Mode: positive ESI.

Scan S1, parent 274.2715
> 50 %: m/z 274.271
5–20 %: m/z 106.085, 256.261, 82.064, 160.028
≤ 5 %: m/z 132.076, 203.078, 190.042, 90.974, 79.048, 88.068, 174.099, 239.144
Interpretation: Composition C16H36NO2+; not identified further. This scan alone may not settle the call. Observed at 9.9 min.

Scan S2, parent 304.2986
> 50 %: m/z 304.300 [C21H38N+ precursor]
20–50 %: m/z 91.053 [C7H7+]
5–20 %: m/z 212.238 [C14H30N+ (loss of C7H8)], 302.308
≤ 5 %: m/z 244.108, 213.238, 124.082, 92.045, 207.115, 219.089, 90.976
Interpretation: Tentatively Benzododecinium, CCCCCCCCCCCC[N+](C)(C)Cc1ccccc1 or a related isomer (C21H38N, [M]+). Class: Benzene and substituted derivatives. This scan alone may not settle the call. Estimated probability 0.52. Observed at 10.0 min.
Chance of each structure for C21H38N [M]+: Benzododecinium, CCCCCCCCCCCC[N+](C)(C)Cc1ccccc1: 52% | not listed: 48%

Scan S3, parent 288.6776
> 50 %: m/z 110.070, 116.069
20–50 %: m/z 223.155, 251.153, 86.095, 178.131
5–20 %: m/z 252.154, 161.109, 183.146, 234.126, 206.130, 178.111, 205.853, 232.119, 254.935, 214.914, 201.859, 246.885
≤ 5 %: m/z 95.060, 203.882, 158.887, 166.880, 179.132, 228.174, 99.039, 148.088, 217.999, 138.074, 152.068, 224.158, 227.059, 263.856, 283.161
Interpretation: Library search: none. No confident formula. Fragments with one fitting formula: 86.095 C5H12N+. Possible markers: 86.095 (leucine or isoleucine immonium). Observed at 10.0 min.

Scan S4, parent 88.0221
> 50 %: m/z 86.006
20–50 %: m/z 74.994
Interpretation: Ion formula probably C3H6NS+. This scan alone may not settle the call. Observed at 10.1 min.

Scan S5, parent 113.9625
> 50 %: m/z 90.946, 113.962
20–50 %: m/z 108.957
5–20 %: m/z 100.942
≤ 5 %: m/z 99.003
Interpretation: Reads as inorganic or metal-containing ion. This scan alone may not settle the call. Estimated probability 0.78. Observed at 10.1 min.

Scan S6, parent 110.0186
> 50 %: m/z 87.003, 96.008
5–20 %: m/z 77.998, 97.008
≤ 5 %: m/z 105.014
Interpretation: Likely magnesium adduct ion: MgC2H7O2Na+. Estimated probability 0.81. Observed at 10.2 min.

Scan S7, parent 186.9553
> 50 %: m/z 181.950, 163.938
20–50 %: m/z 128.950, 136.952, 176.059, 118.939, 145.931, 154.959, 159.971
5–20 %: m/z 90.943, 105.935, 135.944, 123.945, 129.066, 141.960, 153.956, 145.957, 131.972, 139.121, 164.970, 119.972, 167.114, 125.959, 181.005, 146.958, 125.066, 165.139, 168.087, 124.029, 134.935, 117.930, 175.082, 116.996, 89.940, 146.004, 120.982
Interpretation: Reads as inorganic or metal-containing ion. Estimated probability 0.80. Observed at 10.3 min.

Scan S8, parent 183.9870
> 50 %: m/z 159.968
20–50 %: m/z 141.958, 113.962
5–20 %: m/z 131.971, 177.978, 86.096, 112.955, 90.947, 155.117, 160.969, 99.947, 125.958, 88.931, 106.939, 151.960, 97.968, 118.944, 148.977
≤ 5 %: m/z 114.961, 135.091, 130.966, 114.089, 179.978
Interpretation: Reads as inorganic or metal-containing ion. Estimated probability 0.80. Observed at 10.3 min.

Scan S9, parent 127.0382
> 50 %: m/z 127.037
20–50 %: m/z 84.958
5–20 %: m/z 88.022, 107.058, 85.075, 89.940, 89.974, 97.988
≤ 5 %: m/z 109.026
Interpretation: Ion formula probably C6H7O3+. This scan alone may not settle the call. Observed at 10.4 min.

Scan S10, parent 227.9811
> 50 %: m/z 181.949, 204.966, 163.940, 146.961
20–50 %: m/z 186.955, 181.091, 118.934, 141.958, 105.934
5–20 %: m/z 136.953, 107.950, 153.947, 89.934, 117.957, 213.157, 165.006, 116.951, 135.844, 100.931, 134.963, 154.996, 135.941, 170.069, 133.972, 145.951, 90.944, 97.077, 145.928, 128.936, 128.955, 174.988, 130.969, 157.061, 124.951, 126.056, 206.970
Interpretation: Reads as inorganic or metal-containing ion. This scan alone may not settle the call. Estimated probability 0.78. Observed at 10.5 min.

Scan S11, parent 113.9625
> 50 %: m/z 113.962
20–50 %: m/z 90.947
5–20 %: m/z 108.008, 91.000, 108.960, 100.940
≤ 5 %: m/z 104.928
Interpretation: Reads as inorganic or metal-containing ion. Estimated probability 0.80. Observed at 10.6 min.

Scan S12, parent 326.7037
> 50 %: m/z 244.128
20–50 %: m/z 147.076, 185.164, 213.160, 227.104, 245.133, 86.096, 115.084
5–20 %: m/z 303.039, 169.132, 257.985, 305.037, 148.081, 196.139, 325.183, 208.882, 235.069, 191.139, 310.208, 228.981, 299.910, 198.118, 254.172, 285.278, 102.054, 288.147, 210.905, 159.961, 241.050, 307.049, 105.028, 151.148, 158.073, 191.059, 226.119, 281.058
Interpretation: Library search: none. No confident formula. Fragments with one fitting formula: 102.054 C4H8NO2+, 86.096 C5H12N+. Possible markers: 86.096 (leucine or isoleucine immonium). Observed at 11.2 min.

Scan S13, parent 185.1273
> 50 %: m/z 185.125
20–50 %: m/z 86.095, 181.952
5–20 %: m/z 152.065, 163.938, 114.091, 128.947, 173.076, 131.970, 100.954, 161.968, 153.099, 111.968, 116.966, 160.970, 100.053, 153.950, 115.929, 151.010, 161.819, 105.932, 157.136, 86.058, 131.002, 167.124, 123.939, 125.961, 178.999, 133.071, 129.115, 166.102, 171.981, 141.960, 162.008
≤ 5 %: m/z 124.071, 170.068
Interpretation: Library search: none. No confident formula. Losses from the precursor: CH4O to 153.099. Fragments with one fitting formula: 86.095 C5H12N+. Possible markers: 86.095 (leucine or isoleucine immonium). Observed at 11.2 min.

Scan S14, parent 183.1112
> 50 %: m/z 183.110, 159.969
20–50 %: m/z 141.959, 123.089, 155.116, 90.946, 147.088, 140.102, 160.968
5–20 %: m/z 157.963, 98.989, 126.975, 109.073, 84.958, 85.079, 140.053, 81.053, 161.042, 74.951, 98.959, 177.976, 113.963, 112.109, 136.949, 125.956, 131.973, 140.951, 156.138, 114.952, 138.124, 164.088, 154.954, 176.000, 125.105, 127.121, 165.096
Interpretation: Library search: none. No confident formula. Losses from the precursor: CO to 155.116, C2H4O2 to 123.089. Observed at 11.2 min.

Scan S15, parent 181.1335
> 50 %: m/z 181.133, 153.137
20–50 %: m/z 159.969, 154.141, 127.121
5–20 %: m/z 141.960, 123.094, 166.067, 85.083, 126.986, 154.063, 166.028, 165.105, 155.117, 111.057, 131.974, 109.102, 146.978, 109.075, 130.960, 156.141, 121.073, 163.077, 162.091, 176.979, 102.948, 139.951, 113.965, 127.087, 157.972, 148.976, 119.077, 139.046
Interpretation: Ion formula probably C10H17N2O+. Observed at 11.3 min.

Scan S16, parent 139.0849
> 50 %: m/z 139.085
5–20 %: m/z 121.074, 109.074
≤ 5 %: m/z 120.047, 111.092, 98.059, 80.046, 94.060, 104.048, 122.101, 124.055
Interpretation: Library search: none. No confident formula. Losses from the precursor: H2O to 121.074, CH2O to 109.074. Observed at 11.5 min.

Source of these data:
Species: Escherichia coli
Acquired on: maXis 4G
Extract: solid-phase extraction, methanol eluate
Medium: tryptic soy broth
Material: culture supernatant
Data set: AMG Bloom Attack
Repository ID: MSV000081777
